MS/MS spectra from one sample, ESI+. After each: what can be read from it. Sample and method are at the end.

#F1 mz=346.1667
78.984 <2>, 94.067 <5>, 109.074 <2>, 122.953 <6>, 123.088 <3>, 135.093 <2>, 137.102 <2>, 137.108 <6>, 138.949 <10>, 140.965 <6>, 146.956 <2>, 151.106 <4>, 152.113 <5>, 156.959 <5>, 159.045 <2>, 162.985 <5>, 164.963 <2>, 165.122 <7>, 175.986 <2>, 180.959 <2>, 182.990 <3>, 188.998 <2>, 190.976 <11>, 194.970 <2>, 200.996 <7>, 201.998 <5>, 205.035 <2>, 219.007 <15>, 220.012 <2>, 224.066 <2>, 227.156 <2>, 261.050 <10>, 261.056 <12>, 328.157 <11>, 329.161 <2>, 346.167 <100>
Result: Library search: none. No confident formula. Neutral losses: H2O to 328.157. RT 18.3 min. Collision energy 15.

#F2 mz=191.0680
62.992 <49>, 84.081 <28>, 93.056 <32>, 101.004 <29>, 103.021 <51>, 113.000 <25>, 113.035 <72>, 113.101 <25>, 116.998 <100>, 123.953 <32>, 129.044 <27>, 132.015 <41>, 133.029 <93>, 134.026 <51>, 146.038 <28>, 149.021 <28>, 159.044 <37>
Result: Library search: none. No confident formula. Neutral losses: C3H6 to 149.021. RT 18.4 min. Collision energy 15.

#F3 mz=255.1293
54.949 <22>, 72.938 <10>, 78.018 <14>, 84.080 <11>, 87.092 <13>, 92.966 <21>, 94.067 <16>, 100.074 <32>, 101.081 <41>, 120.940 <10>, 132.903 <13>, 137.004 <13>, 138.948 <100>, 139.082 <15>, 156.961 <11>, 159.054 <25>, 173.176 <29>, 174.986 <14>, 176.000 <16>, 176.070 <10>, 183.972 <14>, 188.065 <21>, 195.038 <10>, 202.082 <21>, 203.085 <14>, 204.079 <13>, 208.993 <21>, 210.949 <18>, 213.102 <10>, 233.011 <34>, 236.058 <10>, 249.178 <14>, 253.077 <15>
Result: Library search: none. No confident formula. RT 18.4 min. Collision energy 15.

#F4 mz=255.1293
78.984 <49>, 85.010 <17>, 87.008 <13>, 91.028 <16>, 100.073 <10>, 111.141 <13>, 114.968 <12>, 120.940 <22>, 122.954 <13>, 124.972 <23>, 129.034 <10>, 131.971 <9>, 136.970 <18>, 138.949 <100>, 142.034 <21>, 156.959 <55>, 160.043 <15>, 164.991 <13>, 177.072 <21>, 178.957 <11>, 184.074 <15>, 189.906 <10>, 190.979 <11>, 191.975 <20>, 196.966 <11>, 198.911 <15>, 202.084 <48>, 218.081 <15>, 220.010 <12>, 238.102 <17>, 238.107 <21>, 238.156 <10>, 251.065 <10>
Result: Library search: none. No confident formula. Neutral losses: NH3 to 238.102. RT 18.4 min. Collision energy 15.

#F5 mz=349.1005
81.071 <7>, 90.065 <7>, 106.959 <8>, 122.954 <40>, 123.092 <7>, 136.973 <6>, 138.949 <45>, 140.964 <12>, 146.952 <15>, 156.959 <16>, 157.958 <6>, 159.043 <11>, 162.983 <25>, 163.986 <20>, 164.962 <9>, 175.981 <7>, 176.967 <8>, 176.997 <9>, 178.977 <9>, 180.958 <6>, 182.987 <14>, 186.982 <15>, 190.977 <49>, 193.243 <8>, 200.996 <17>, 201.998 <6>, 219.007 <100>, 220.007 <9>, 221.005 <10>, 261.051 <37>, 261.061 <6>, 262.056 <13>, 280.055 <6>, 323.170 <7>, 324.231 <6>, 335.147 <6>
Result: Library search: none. No confident formula. RT 18.4 min. Collision energy 15.

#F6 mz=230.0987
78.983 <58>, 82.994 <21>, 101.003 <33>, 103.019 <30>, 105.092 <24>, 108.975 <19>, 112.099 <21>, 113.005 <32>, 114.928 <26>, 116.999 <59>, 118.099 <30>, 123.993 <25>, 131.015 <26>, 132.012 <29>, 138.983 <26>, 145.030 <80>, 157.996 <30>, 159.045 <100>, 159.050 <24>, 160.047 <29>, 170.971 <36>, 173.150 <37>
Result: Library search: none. No confident formula. RT 18.4 min. Collision energy 15.

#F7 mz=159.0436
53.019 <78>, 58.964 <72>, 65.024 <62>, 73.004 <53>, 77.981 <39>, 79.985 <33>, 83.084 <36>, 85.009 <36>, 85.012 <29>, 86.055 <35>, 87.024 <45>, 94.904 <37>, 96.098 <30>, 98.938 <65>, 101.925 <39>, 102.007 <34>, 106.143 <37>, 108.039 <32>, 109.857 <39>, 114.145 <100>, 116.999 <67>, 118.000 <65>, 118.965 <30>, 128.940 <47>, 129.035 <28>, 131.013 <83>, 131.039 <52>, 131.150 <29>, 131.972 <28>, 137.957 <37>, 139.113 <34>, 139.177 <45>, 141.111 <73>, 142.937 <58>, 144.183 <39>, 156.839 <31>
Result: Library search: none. No confident formula. Neutral losses: C2H4 to 131.013. RT 18.5 min. Collision energy 15.

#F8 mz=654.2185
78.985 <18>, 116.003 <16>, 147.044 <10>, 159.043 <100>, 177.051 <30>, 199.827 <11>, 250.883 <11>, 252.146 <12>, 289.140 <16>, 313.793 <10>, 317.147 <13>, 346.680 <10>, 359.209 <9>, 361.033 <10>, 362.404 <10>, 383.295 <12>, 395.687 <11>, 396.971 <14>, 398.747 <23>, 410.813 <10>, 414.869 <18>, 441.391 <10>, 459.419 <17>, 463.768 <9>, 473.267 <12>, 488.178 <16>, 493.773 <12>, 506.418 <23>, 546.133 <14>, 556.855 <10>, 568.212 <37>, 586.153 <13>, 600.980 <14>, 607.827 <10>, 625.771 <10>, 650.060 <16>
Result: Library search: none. No confident formula. Neutral losses: C5H8 to 586.153, C3H2O3 to 568.212. RT 18.5 min. Collision energy 15.

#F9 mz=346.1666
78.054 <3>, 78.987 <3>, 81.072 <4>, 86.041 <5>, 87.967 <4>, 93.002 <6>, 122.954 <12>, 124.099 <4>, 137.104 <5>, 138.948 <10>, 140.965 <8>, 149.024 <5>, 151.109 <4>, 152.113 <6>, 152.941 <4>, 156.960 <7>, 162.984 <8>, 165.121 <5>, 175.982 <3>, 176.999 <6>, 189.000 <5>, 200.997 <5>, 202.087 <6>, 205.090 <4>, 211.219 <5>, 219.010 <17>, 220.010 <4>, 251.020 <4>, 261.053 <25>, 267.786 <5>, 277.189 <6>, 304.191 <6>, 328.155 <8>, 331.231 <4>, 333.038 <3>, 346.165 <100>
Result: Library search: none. No confident formula. Neutral losses: H2O to 328.155. RT 18.5 min. Collision energy 15.

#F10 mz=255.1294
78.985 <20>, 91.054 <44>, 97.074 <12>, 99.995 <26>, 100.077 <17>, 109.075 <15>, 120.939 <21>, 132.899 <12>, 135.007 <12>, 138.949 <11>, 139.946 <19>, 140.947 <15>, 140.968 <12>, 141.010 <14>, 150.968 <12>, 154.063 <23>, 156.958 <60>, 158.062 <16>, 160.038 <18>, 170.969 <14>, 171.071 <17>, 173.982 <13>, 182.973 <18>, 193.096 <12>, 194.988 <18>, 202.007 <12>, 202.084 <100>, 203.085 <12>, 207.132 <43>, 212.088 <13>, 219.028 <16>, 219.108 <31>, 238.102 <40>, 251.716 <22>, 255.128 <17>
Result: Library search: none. No confident formula. Neutral losses: NH3 to 238.102, 2 H2O to 219.108. RT 18.6 min. Collision energy 15.

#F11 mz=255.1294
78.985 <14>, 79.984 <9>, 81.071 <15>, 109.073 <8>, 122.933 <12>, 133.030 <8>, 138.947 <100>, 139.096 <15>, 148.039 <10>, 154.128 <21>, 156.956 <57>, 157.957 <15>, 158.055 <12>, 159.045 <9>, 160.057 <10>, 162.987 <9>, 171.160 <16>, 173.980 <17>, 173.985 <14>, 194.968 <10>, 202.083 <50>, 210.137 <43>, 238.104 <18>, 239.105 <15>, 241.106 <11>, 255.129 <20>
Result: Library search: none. No confident formula. Neutral losses: NH3 to 238.104. RT 18.6 min. Collision energy 15.

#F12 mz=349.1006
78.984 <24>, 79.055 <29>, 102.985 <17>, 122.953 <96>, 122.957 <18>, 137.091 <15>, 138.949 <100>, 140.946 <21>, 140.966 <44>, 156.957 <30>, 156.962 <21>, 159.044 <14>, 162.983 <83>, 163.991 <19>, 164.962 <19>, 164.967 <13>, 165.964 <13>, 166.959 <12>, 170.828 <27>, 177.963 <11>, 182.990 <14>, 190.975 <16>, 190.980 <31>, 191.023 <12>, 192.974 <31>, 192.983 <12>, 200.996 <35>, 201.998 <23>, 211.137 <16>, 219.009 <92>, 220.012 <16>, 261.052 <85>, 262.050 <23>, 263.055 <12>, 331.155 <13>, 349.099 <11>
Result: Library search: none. No confident formula. RT 18.6 min. Collision energy 15.

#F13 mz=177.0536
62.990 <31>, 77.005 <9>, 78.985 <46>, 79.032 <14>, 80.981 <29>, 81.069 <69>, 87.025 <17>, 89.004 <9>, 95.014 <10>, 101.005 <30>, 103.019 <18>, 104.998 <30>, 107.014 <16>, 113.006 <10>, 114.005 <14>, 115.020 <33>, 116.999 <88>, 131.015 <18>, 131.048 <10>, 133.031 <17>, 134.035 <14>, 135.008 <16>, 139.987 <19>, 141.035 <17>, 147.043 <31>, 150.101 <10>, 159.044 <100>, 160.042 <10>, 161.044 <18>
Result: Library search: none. No confident formula. Neutral losses: H2O to 159.044, CH2O to 147.043, C3H6 to 135.008. RT 18.6 min. Collision energy 15.

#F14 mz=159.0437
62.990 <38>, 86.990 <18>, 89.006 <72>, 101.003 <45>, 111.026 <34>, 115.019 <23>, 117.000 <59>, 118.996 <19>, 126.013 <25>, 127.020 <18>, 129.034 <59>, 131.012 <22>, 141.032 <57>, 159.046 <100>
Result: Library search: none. No confident formula. Neutral losses: H2O to 141.032, C2H4 to 131.012, CH2O to 129.034. RT 18.7 min. Collision energy 15.

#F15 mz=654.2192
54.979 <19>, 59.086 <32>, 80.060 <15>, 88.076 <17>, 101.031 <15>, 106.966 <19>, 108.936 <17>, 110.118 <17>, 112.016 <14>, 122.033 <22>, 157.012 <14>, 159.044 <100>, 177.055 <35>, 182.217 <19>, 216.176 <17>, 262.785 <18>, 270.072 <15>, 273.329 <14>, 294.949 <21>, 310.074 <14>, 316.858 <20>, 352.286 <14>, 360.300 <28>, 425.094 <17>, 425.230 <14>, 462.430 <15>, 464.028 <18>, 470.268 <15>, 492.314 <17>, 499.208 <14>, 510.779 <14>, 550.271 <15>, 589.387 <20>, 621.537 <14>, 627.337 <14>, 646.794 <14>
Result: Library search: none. No confident formula. RT 18.7 min. Collision energy 15.

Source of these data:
Mass spectrometer: Waters SYNAPT G2-S
